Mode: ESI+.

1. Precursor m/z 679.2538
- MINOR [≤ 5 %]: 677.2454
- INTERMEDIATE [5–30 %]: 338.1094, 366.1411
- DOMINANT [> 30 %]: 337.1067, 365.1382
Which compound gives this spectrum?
Formula candidates: C40H39O10+, score 0.16. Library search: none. Eluted at 2.9 min.

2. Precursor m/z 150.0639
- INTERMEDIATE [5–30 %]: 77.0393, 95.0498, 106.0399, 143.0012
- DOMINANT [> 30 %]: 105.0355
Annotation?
Likely formula C7H7N3O ([M+H]+, ion C7H8N3O+). Much of the strong signal is not assigned to this ion. Eluted at 3.0 min.

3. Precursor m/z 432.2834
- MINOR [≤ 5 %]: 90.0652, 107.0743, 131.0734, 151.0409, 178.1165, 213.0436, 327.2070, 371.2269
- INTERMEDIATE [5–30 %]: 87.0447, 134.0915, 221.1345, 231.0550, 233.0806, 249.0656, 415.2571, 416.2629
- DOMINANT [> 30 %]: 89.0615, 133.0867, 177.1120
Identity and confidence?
[M+NH4]+ of C18H38O10, probably Nonaethylene glycol, OCCOCCOCCOCCOCCOCCOCCOCCOCCO. Class: Organooxygen compounds. Eluted at 3.0 min.
Peaks: 415.2571 C18H39O10+; 371.2269 C16H35O9+ (*OCCOCCOCCOCCOCCOCCOCCOCCO); 221.1345 C17H17+; 177.1120 C8H17O4+ (*CCOCCOCCOCCO); 151.0409 C8H7O3+; 133.0867 C6H13O3+ (*CCOCCOCCO); 89.0615 C4H9O2+ (*CCOCCO); 87.0447 C4H7O2+
Possible structures for C18H38O10 [M+NH4]+ (probability): Nonaethylene glycol, OCCOCCOCCOCCOCCOCCOCCOCCOCCO, p=0.86; none of these, p=0.14

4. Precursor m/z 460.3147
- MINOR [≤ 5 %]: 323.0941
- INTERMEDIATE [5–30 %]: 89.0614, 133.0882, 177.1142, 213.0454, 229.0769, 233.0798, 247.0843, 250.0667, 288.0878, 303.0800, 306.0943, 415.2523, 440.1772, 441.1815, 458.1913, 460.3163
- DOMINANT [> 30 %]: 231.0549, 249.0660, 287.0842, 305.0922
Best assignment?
Ion formula probably C20H46NO10+. This scan alone may not settle the call. Much of the strong signal is not assigned to this ion. Eluted at 3.0 min.

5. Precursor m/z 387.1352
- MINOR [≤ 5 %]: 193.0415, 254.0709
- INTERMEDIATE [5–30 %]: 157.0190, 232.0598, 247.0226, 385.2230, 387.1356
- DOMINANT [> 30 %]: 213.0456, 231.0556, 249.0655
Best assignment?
Formula candidates: C20H20FN2O5+, score 0.09. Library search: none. Eluted at 3.0 min.

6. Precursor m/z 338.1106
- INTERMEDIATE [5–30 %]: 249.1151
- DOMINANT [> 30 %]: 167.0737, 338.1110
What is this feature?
Ion formula probably C18H18NaO5+. What was isolated is the M+1 isotope of that ion. Eluted at 3.2 min.

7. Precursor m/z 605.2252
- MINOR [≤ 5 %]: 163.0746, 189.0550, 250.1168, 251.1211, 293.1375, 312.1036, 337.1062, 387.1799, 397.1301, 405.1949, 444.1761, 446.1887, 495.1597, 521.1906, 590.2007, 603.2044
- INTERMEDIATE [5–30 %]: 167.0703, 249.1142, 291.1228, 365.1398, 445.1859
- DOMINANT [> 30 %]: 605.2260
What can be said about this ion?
Likely formula C28H38O13 ([M+Na]+, ion C28H38NaO13+). This scan alone may not settle the call. Eluted at 3.2 min.
Peaks: 605.2260 C28H38NaO13+ (precursor); 337.1062 C18H18NaO5+; 249.1142 C14H17O4+; 189.0550 C11H9O3+; 167.0703 C9H11O3+

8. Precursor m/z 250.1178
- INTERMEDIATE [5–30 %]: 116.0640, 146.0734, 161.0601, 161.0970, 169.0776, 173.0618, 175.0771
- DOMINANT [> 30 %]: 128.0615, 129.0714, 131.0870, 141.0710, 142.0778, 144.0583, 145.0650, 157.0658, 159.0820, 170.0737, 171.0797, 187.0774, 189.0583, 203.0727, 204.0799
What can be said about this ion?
Ion formula probably C14H17O4+. What was isolated is the M+1 isotope of that ion. Eluted at 3.2 min.

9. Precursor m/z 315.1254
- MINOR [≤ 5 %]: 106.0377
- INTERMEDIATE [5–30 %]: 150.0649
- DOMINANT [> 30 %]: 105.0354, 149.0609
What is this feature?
Likely Diethylene glycol dibenzoate, O=C(OCCOCCOC(=O)c1ccccc1)c1ccccc1 or a close isomer (C18H18O5, [M+H]+). Eluted at 3.2 min.
Peaks: 149.0609 C9H9O2+; 105.0354 C7H5O+
Possible structures for C18H18O5 [M+H]+ (probability): Diethylene glycol dibenzoate, O=C(OCCOCCOC(=O)c1ccccc1)c1ccccc1, p=0.48; none of these, p=0.52

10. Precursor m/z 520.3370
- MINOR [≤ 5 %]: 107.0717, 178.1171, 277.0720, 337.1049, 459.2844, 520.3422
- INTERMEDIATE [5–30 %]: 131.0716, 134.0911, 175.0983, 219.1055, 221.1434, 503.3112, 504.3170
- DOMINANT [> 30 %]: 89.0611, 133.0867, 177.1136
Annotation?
[M+NH4]+ of C22H46O12, probably undecaethylene glycol, OCCOCCOCCOCCOCCOCCOCCOCCOCCOCCOCCO. Class: Organooxygen compounds. Eluted at 3.2 min.
Peaks: 503.3112 C22H47O12+; 177.1136 C8H17O4+ (*CCOCCOCCOCCO); 175.0983 C8H15O4+; 133.0867 C6H13O3+ (*CCOCCOCCO); 131.0716 C6H11O3+; 89.0611 C4H9O2+ (*CCOCCO)
Possible structures for C22H46O12 [M+NH4]+ (probability): undecaethylene glycol, OCCOCCOCCOCCOCCOCCOCCOCCOCCOCCOCCO, p=0.84; none of these, p=0.16

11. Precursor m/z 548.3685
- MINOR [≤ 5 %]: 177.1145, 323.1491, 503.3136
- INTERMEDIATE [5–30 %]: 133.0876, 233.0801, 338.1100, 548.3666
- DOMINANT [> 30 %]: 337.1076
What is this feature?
Ion formula probably C24H54NO12+. This scan alone may not settle the call. Much of the strong signal is not assigned to this ion. Eluted at 3.2 min.

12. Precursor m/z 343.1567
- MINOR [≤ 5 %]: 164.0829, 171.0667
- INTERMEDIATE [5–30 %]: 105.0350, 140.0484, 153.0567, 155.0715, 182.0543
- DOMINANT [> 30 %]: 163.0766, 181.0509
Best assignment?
Ion formula probably C20H23O5+. Eluted at 3.3 min.
Peaks: 181.0509 C9H9O4+; 163.0766 C10H11O2+; 155.0715 C8H11O3+; 153.0567 C8H9O3+; 105.0350 C7H5O+
Possible structures for C20H22O5 [M+H]+ (probability): Di(propylene glycol) dibenzoate, CC(COCC(C)OC(=O)c1ccccc1)OC(=O)c1ccccc1, p=0.13; 2-(2-benzoyloxypropoxy)propyl benzoate, CC(COC(=O)c1ccccc1)OCC(C)OC(=O)c1ccccc1, p=0.07; none of these, p=0.80

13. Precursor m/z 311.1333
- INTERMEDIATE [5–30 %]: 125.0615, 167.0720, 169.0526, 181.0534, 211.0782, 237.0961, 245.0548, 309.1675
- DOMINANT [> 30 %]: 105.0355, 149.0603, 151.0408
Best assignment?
Formula candidates: C16H23O4S+, score 0.15. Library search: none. Eluted at 3.3 min.

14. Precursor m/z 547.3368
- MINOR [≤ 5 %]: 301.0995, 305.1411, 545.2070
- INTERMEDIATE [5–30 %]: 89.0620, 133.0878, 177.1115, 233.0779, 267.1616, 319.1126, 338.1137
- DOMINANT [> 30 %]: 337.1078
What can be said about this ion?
Composition C24H51O13+; not identified further. Much of the strong signal is not assigned to this ion. Eluted at 3.3 min.

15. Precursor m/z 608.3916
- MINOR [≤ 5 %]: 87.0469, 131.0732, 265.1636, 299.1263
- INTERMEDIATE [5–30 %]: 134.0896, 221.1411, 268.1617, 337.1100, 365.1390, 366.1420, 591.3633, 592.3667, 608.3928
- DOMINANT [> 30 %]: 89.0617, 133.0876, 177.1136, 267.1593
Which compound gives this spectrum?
Tentatively HO-PEG13-OH, OCCOCCOCCOCCOCCOCCOCCOCCOCCOCCOCCOCCOCCO (C26H54O14, [M+NH4]+). Class: Organooxygen compounds. Eluted at 3.4 min.
Peaks: 608.3928 C26H58NO14+ (precursor); 591.3633 C26H55O14+; 267.1593 C15H23O4+; 177.1136 C8H17O4+; 133.0876 C6H13O3+; 89.0617 C4H9O2+
Possible structures for C26H54O14 [M+NH4]+ (probability): HO-PEG13-OH, OCCOCCOCCOCCOCCOCCOCCOCCOCCOCCOCCOCCOCCO, p=0.61; none of these, p=0.39

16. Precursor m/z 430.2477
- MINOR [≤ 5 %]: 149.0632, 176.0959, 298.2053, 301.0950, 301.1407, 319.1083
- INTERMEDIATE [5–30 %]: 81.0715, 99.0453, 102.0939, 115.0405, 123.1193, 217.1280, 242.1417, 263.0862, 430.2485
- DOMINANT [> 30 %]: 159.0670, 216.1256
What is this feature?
[M+H]+ of C21H35NO8, probably COC(=O)CCC(=O)OCCN1C(C)(C)CC(OC(=O)CCC(=O)OC)CC1(C)C. Class: Carboxylic acids and derivatives. Eluted at 3.5 min.
Peaks: 430.2485 C21H36NO8+ (precursor); 242.1417 C12H20NO4+; 216.1256 C10H18NO4+; 159.0670 C7H11O4+ (*CCOC(=O)CCC(=O)OC); 115.0405 C5H7O3+ (*C(=O)CCC(=O)OC); 99.0453 C5H7O2+; 81.0715 C6H9+
Possible structures for C21H35NO8 [M+H]+ (probability): COC(=O)CCC(=O)OCCN1C(C)(C)CC(OC(=O)CCC(=O)OC)CC1(C)C, p=0.77; none of these, p=0.23

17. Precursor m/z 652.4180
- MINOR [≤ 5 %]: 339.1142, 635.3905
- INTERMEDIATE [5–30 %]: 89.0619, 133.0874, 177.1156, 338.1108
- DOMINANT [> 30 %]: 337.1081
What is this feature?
Ion formula probably C28H62NO15+. Eluted at 3.5 min.

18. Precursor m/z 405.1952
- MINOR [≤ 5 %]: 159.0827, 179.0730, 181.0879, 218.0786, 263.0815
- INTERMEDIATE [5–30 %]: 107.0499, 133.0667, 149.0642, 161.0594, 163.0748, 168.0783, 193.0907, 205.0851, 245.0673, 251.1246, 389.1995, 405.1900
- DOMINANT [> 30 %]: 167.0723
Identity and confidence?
Likely formula C22H28O7 ([M+H]+, ion C22H29O7+). This scan alone may not settle the call. Eluted at 3.5 min.
Peaks: 405.1900 C22H29O7+ (precursor); 245.0673 C10H13O7+; 205.0851 C12H13O3+; 181.0879 C10H13O3+; 167.0723 C9H11O3+; 163.0748 C10H11O2+; 161.0594 C10H9O2+; 159.0827 C11H11O+; 133.0667 C9H9O+; 107.0499 C7H7O+

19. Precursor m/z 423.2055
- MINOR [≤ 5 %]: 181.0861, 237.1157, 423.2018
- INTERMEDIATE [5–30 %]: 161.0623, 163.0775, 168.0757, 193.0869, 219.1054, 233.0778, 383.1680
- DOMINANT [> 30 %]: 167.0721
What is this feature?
Tentatively 5,5'-Dimethoxysecoisolariciresinol, COc1cc(CC(CO)C(CO)Cc2cc(OC)c(O)c(OC)c2)cc(OC)c1O (C22H30O8, [M+H]+). This scan alone may not settle the call. Eluted at 3.5 min.
Peaks: 423.2018 C22H31O8+ (precursor); 383.1680 C19H27O8+; 193.0869 C11H13O3+; 181.0861 C10H13O3+; 167.0721 C9H11O3+; 163.0775 C10H11O2+
Possible structures for C22H30O8 [M+H]+ (probability): 5,5'-Dimethoxysecoisolariciresinol, COc1cc(CC(CO)C(CO)Cc2cc(OC)c(O)c(OC)c2)cc(OC)c1O, p=0.52; COc1cc(CC(O)C(O)CC(O)CCc2cc(OC)c(O)c(OC)c2)ccc1O, p=0.03; none of these, p=0.45

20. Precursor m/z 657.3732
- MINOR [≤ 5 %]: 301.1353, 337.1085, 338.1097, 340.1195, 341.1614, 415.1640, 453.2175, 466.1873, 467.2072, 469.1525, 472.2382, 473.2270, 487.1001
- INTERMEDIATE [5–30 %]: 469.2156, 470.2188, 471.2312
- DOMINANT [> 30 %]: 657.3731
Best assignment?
Ion formula probably C28H58NaO15+. Another ion of the same compound would help confirm this. Eluted at 3.5 min.

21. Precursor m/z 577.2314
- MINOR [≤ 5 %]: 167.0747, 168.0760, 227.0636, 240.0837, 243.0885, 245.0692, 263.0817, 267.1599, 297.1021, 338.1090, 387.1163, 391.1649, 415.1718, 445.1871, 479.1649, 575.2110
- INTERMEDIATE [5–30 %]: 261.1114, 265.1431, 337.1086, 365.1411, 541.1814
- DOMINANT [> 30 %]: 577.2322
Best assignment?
Likely formula C27H38O12 ([M+Na]+, ion C27H38NaO12+). Another ion of the same compound would help confirm this. Eluted at 3.5 min.
Peaks: 577.2322 C27H38NaO12+ (precursor); 415.1718 C21H28NaO7+; 391.1649 C17H27O10+; 243.0885 C11H15O6+

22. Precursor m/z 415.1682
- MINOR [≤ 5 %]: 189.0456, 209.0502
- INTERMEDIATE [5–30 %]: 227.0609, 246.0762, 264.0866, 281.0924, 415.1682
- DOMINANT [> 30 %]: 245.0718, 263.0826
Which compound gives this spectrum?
Ion formula probably C30H23O2+. Possibly formed in the source. Much of the strong signal is not assigned to this ion. Eluted at 3.5 min.

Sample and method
Sample origin: Homo sapiens
MS platform: maXis
Preparation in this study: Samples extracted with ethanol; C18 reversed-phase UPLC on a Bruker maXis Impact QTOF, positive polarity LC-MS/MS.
Clinical group: healthy late preterm infant
Material: skin swab
Method: C18 RP-UPLC maXis Impact positive mode
Tags: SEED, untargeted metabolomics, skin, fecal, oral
